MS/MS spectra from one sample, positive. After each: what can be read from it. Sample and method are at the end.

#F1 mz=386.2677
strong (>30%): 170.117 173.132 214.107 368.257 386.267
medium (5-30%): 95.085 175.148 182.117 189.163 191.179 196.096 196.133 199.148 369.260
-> Precursor loses H2O to 368.257. C24H36NO3+; most likely C24H35NO3 as [M+H]+. No structure assigned. Confidence 0.92. RT = 7.8 min

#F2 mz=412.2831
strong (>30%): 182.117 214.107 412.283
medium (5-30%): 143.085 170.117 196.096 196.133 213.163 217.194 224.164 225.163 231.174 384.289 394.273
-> Precursor loses H2O to 394.273. Ion formula C26H38NO3+; adduct and structure open. Class: Prenol lipids. Confidence 0.99. RT = 7.2 min

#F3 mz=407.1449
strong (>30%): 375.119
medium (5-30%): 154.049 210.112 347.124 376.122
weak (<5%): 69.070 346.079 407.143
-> Precursor loses CH4O to 375.119. Low-mass fragments fit 154.049 C7H8NO3+. Ranked ion formulas (unconfirmed): C20H27N2O3S2+ (87% of fragment height). RT = 7.6 min

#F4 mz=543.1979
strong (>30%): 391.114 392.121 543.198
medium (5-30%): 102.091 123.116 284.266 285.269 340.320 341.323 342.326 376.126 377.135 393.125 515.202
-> Precursor loses CO to 515.202. Tentative composition C30H32NaO8+. Another ion of the same compound would help confirm this. Confidence 0.77. RT = 7.5 min

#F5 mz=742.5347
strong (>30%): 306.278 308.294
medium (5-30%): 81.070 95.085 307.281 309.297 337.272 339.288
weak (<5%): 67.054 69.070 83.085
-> [M+H]+ of C41H76NO8P; a weak lead is LNAPE 18:1/N-18:2, CCCCCC=CCC=CCCCCCCCC(=O)NCCOP(=O)(O)OCC(O)COC(=O)CCCCCCCC=CCCCCCCCC or something close to it. Class: Glycerophospholipids. Confidence 0.56. RT = 7.8 min.
Structure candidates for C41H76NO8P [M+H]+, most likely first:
0.56 LNAPE 18:1/N-18:2, CCCCCC=CCC=CCCCCCCCC(=O)NCCOP(=O)(O)OCC(O)COC(=O)CCCCCCCC=CCCCCCCCC
0.44 something else

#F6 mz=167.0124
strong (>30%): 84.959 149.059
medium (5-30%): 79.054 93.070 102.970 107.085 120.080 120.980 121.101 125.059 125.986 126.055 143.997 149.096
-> Not annotated. RT = 7.3 min

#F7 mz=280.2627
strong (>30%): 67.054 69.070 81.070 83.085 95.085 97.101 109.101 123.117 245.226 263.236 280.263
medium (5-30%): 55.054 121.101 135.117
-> Precursor loses NH3 to 263.236, H2O + NH3 to 245.226. Tentatively the lipid FA 18:2 amide (C18H33NO, [M+H]+). Confidence 0.66. RT = 7.5 min

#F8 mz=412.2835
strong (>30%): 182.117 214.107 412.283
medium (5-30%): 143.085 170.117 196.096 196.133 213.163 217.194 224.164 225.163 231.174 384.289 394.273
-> Precursor loses H2O to 394.273. Ion formula C26H38NO3+; adduct and structure open. Class: Prenol lipids. Confidence 0.99. RT = 7.6 min

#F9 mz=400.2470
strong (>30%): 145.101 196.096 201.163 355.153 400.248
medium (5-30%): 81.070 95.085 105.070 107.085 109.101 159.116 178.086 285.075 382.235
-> Precursor loses H2O to 382.235. Likely Altersetin, CC=CC=CC1C=CC2CC(C)CCC2C1(C)C(O)=C1C(=O)NC(C(C)O)C1=O (C24H33NO4, [M+H]+). Class: Pyrrolines. Confidence 0.79. RT = 7.4 min.
Structure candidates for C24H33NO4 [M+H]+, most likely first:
0.79 Altersetin, CC=CC=CC1C=CC2CC(C)CCC2C1(C)C(O)=C1C(=O)NC(C(C)O)C1=O
0.10 CC=CC=CC1C=CC2CC(C)CCC2C1(C)C(O)=C1C(=O)C(CO)N(C)C1=O
0.11 something else

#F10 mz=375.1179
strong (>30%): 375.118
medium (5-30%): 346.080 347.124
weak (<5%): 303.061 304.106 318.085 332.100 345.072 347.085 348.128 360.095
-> Precursor loses CO to 347.124. Ranked ion formulas (unconfirmed): C18H19N2O7+ (92% of fragment height). If right, neutral C18H18N2O7, [M+H]+. RT = 7.1 min

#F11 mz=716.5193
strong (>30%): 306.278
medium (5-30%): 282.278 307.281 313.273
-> [M+H]+ of C39H74NO8P; a weak lead is LNAPE 16:0/N-18:2, CCCCCC=CCC=CCCCCCCCC(=O)NCCOP(=O)(O)OCC(O)COC(=O)CCCCCCCCCCCCCCC or something close to it. Class: Glycerophospholipids. Confidence 0.58. RT = 7.6 min.
Structure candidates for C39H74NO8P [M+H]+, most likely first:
0.58 LNAPE 16:0/N-18:2, CCCCCC=CCC=CCCCCCCCC(=O)NCCOP(=O)(O)OCC(O)COC(=O)CCCCCCCCCCCCCCC
0.08 CCCCCC=CCC=CCCCCCCCC(=O)NCCOP(=O)(O)OCC(COCCCCCCCCCCCCCC)OC(C)=O
0.04 CCCCCC=CCC=CCCCCCCCC(=O)NCCOP(=O)(O)OCC(COCCCCCCCCCCC(C)C)OC(=O)CC
0.30 something else

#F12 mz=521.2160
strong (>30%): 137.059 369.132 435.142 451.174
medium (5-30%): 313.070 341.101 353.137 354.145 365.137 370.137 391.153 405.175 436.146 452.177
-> Tentative composition C30H33O8+. Confidence 0.79. RT = 7.5 min

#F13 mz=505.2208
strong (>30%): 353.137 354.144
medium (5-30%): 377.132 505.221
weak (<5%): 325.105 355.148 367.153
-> Tentative composition C30H33O7+. Confidence 0.58. RT = 7.7 min

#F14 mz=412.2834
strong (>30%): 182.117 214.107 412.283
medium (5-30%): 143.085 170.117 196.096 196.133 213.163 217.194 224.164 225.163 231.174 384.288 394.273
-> Precursor loses H2O to 394.273. Ion formula C26H38NO3+; adduct and structure open. Class: Prenol lipids. Possibly formed in the source. Confidence 0.99. RT = 7.8 min

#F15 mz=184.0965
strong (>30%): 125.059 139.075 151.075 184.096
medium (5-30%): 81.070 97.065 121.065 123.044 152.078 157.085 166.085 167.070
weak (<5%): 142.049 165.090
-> Precursor loses NH3 to 167.070, H2O to 166.085, HCN to 157.085, CH3NO to 139.075. Ion formula C9H14NO3+; adduct and structure open. Confidence 0.91. RT = 7.8 min

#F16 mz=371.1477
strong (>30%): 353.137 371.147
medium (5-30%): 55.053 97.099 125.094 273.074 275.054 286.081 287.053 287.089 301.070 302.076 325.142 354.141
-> Precursor loses H2O to 353.137. C21H23O6+; most likely C21H22O6 as [M+H]+. No structure assigned. Confidence 0.73. RT = 7.5 min

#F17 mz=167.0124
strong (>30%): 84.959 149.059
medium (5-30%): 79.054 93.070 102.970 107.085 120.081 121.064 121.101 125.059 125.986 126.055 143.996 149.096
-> Unassigned. RT = 7.7 min

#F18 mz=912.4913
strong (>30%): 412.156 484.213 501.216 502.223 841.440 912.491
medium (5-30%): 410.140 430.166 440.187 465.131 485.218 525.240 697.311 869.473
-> No annotation. RT = 7.4 min

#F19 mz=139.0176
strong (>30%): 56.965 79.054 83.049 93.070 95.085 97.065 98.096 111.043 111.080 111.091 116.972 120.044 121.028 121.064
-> Not annotated. RT = 7.3 min

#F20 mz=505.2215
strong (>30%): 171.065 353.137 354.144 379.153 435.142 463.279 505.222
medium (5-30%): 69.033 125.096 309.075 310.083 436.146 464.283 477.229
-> Low-mass fragments fit 171.065 C8H11O4+, 125.096 C8H13O+, 69.033 C4H5O+. Ranked ion formulas (unconfirmed): C30H33O7+ (79% of fragment height). RT = 7.5 min

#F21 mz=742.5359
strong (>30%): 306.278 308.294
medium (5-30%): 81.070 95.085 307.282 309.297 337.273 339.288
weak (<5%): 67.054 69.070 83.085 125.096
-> [M+H]+ of C41H76NO8P; a weak lead is LNAPE 18:1/N-18:2, CCCCCC=CCC=CCCCCCCCC(=O)NCCOP(=O)(O)OCC(O)COC(=O)CCCCCCCC=CCCCCCCCC or something close to it. Class: Glycerophospholipids. Confidence 0.56. RT = 7.5 min.
Structure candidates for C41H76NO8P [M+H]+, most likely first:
0.56 LNAPE 18:1/N-18:2, CCCCCC=CCC=CCCCCCCCC(=O)NCCOP(=O)(O)OCC(O)COC(=O)CCCCCCCC=CCCCCCCCC
0.44 something else

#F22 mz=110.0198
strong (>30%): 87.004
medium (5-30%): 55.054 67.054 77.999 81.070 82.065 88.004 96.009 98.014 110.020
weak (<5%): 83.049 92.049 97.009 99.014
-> Likely magnesium adduct ion: MgC2H4N3O+. This scan alone may not settle the call. Confidence 0.89. RT = 7.5 min

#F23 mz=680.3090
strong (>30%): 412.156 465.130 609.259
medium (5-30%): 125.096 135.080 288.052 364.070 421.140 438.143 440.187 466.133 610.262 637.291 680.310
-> Low-mass fragments fit 135.080 C9H11O+, 125.096 C8H13O+. Ranked ion formulas (unconfirmed): C34H50NO11S+ (95% of fragment height). RT = 7.5 min

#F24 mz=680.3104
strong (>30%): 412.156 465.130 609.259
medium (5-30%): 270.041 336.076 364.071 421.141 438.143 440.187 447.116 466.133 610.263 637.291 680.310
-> No annotation. RT = 7.3 min

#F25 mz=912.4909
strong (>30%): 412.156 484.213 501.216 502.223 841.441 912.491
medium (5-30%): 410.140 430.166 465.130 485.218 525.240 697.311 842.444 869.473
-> Unassigned. RT = 7.7 min

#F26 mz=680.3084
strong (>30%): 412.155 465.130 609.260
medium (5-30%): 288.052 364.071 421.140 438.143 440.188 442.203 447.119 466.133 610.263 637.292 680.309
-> Unassigned. RT = 7.9 min

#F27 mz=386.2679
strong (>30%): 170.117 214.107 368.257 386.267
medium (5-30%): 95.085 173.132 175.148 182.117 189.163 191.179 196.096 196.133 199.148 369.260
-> Precursor loses H2O to 368.257. C24H36NO3+; most likely C24H35NO3 as [M+H]+. No structure assigned. Confidence 0.92. RT = 7.6 min

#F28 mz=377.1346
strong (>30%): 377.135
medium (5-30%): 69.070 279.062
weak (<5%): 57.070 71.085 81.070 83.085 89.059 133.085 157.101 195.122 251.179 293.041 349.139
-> Precursor loses CO to 349.139. Tentative composition C21H22NaO5+. Confidence 0.64. RT = 7.5 min

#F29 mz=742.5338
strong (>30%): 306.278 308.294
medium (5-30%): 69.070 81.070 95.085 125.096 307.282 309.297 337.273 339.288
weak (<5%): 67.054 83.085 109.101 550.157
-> [M+H]+ of C41H76NO8P; a weak lead is LNAPE 18:1/N-18:2, CCCCCC=CCC=CCCCCCCCC(=O)NCCOP(=O)(O)OCC(O)COC(=O)CCCCCCCC=CCCCCCCCC or something close to it. Class: Glycerophospholipids. Confidence 0.56. RT = 7.3 min.
Structure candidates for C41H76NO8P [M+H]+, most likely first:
0.56 LNAPE 18:1/N-18:2, CCCCCC=CCC=CCCCCCCCC(=O)NCCOP(=O)(O)OCC(O)COC(=O)CCCCCCCC=CCCCCCCCC
0.44 something else

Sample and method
Species: Alternaria
Acquired on: Q Exactive
Preparation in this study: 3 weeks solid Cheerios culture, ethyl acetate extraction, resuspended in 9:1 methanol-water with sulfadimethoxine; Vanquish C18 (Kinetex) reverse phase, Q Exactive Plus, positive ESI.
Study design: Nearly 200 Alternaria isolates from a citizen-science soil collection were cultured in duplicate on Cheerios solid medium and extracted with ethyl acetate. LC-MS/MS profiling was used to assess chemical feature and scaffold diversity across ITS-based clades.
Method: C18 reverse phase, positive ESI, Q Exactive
Time: 3 weeks
Material: fungal culture extract
Extract: ethyl acetate
Study: Chemical and Genetic Fungal Diversity
Keywords: LCMS, ALTERNARIA
